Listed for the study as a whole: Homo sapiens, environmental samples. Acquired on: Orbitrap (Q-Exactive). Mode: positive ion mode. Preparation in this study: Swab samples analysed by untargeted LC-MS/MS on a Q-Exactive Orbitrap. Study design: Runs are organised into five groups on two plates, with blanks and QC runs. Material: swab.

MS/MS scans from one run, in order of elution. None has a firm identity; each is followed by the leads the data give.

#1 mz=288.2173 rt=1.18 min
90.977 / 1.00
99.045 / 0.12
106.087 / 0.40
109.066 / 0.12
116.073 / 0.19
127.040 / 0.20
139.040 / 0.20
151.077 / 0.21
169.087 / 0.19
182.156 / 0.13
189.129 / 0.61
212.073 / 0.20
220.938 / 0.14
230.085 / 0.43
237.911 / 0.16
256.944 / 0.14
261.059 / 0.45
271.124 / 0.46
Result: Tentative composition C15H30NO4+. This spectrum alone may not be enough to confirm it. Much of the strong signal is not assigned to this ion.

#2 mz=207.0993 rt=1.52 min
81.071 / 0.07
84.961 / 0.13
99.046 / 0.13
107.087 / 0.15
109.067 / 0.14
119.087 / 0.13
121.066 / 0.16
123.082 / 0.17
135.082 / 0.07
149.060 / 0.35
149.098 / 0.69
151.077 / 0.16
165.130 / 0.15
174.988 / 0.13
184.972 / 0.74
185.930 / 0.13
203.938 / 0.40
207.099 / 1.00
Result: Composition C10H16NaO3+; not identified further. This ion alone may not settle the call. Much of the strong signal is not assigned to this ion.

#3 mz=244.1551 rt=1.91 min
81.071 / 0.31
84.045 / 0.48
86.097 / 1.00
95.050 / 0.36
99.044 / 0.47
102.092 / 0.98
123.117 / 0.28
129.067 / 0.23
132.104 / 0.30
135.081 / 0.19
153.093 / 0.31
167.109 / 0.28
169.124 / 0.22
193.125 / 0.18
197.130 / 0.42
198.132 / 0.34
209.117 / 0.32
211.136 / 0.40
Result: Tentative composition C12H22NO4+. This scan alone may not settle the call.
Assigned peaks: 81.071 C6H9+; 84.045 C4H6NO+; 86.097 C5H12N+; 95.050 C6H7O+; 99.044 C5H7O2+; 102.092 C5H12NO+; 123.117 C9H15+; 135.081 C9H11O+; 209.117 C12H17O3+ loss of H2O + NH3

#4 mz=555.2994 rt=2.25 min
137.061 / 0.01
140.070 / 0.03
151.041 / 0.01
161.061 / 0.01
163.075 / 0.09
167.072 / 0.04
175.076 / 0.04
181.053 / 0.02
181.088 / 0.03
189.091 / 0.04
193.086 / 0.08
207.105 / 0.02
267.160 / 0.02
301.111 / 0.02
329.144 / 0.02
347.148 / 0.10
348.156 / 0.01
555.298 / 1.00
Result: Composition C23H48NaO13+; not identified further. This ion alone may not settle the call.

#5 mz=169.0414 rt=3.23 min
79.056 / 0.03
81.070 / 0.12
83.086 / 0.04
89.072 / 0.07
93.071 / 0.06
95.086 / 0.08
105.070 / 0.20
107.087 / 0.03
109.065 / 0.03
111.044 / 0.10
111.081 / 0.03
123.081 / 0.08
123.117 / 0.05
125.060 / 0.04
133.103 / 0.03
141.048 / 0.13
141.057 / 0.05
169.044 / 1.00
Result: Low-mass fragments fit 109.065 C7H9O+, 105.070 C8H9+, 81.070 C6H9+.

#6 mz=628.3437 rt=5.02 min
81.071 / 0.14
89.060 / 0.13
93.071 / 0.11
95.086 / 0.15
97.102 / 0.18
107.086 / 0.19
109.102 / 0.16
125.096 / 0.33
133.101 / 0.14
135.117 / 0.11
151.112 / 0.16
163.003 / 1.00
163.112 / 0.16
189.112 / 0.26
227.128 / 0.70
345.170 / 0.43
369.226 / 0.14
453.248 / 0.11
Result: Low-mass fragments fit 135.117 C10H15+, 133.101 C10H13+, 125.096 C8H13O+, 109.102 C8H13+, 107.086 C8H11+, 97.102 C7H13+, 95.086 C7H11+, 89.060 C4H9O2+, 81.071 C6H9+.

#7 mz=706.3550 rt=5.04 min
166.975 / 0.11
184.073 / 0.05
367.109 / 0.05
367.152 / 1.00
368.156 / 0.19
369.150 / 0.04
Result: Tentative composition C40H52NO10+. This ion alone may not settle the call.

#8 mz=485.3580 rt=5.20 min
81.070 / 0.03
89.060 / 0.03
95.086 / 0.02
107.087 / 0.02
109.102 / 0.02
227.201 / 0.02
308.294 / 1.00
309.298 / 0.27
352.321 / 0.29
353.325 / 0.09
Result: Tentative composition C26H49N2O6+.
Candidates for C26H48N2O6 [M+H]+, with the chance of each: 0.19 CCCCCCCCC=CCCCCCCCC(=O)N(CCO)CCN(CC(=O)O)CC(=O)O; 0.05 CCCCCCCCC=CCCCCCCCC(=O)NCCN(CCOCC(=O)O)CC(=O)O; 0.76 not listed
Assigned peaks: 308.294 C20H38NO+; 352.321 C22H42NO2+

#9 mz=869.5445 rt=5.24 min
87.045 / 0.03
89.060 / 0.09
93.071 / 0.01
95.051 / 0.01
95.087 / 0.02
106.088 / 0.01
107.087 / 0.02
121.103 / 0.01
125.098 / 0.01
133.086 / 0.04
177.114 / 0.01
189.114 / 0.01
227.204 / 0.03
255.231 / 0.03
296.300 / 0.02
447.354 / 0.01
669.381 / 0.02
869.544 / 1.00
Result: Low-mass fragments fit 89.060 C4H9O2+, 87.045 C4H7O2+. Often a marker: 89.060 (polyethylene glycol unit); isomers are possible.

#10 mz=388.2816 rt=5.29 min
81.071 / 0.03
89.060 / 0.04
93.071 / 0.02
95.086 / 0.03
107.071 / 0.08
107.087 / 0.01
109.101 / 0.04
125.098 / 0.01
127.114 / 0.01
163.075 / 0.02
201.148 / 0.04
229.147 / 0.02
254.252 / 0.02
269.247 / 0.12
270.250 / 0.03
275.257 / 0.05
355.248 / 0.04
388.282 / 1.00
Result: A weak lead: FA 18:3 amide of diethanolamine, C22H39NO3, [M+Na]+. This ion alone may not settle the call.
Assigned peaks: 81.071 C6H9+; 95.086 C7H11+; 107.071 C4H11O3+; 109.101 C8H13+; 163.075 C10H11O2+; 201.148 C11H21O3+; 269.247 C17H33O2+; 275.257 C16H35O3+; 388.282 C22H39NNaO3+ (precursor)

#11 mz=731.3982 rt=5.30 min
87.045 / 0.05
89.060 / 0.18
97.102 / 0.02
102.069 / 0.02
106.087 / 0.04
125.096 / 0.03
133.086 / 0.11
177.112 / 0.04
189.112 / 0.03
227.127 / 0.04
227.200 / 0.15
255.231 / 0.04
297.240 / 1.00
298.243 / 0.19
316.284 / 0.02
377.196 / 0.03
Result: Tentative composition C38H60NaO12+.
Assigned peaks: 87.045 C4H7O2+; 89.060 C4H9O2+; 133.086 C6H13O3+; 227.200 C14H27O2+; 255.231 C16H31O2+; 297.240 C16H34NaO3+

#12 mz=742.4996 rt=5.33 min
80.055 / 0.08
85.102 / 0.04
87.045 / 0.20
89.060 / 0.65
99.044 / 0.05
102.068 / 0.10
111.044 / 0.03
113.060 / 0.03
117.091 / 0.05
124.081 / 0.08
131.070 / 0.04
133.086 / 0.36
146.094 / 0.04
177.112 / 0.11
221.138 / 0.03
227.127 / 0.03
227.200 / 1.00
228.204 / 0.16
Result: Low-mass fragments fit 133.086 C6H13O3+, 117.091 C6H13O2+, 89.060 C4H9O2+, 87.045 C4H7O2+. Often a marker: 133.086 (polyethylene glycol unit), 89.060 (polyethylene glycol unit); isomers are possible.

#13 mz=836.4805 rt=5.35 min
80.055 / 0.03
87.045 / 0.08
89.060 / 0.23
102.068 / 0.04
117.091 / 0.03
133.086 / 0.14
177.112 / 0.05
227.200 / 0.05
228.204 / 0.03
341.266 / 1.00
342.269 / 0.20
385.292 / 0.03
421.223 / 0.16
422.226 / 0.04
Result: Low-mass fragments fit 133.086 C6H13O3+, 89.060 C4H9O2+, 87.045 C4H7O2+. Often a marker: 89.060 (polyethylene glycol unit); isomers are possible.

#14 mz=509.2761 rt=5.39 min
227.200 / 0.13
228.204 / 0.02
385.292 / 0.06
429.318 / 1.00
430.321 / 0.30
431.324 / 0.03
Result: Tentatively C12-alkyl-5-ethoxy-sulfate, CCCCCCCCCCCCOCCOCCOCCOCCOCCOS(=O)(=O)O or a related isomer (C22H46O9S, [M+Na]+).
Candidates for C22H46O9S [M+Na]+, with the chance of each: 0.68 C12-alkyl-5-ethoxy-sulfate, CCCCCCCCCCCCOCCOCCOCCOCCOCCOS(=O)(=O)O; 0.32 not listed
Assigned peaks: 227.200 C14H27O2+; 385.292 C20H42NaO5+; 429.318 C22H46NaO6+ loss of SO3

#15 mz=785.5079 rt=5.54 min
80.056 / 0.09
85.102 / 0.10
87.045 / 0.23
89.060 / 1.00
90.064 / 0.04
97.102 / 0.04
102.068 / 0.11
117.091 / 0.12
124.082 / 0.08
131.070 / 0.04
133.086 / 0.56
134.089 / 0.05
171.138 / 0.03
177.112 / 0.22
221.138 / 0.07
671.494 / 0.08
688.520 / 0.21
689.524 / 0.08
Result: Low-mass fragments fit 133.086 C6H13O3+, 117.091 C6H13O2+, 89.060 C4H9O2+, 87.045 C4H7O2+, 85.102 C6H13+. Often a marker: 133.086 (polyethylene glycol unit), 89.060 (polyethylene glycol unit); isomers are possible.

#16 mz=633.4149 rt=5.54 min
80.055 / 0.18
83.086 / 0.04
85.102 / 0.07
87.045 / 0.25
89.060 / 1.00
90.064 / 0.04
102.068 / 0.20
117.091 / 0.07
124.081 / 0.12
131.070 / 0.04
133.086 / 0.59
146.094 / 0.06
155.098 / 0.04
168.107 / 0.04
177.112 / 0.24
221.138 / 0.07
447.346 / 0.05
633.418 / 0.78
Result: Tentative composition C31H62NaO11+. This ion alone may not settle the call.
Assigned peaks: 85.102 C6H13+; 87.045 C4H7O2+; 89.060 C4H9O2+; 117.091 C6H13O2+; 131.070 C6H11O3+; 133.086 C6H13O3+; 177.112 C8H17O4+; 221.138 C10H21O5+; 447.346 C28H47O4+; 633.418 C31H62NaO11+ (precursor)

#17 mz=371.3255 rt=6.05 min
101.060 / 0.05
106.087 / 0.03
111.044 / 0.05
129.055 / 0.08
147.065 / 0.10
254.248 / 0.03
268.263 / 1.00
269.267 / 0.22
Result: Tentative composition C21H43N2O3+.
Assigned peaks: 101.060 C5H9O2+; 111.044 C6H7O2+; 129.055 C6H9O3+; 268.263 C17H34NO+

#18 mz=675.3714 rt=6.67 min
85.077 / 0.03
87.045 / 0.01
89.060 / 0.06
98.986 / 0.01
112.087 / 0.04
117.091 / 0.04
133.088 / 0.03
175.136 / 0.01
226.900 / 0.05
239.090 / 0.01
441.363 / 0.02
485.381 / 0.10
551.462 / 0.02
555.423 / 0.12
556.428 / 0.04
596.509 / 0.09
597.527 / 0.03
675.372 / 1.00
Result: Low-mass fragments fit 117.091 C6H13O2+, 112.087 C5H10N3+, 89.060 C4H9O2+. Often a marker: 89.060 (polyethylene glycol unit); isomers are possible.
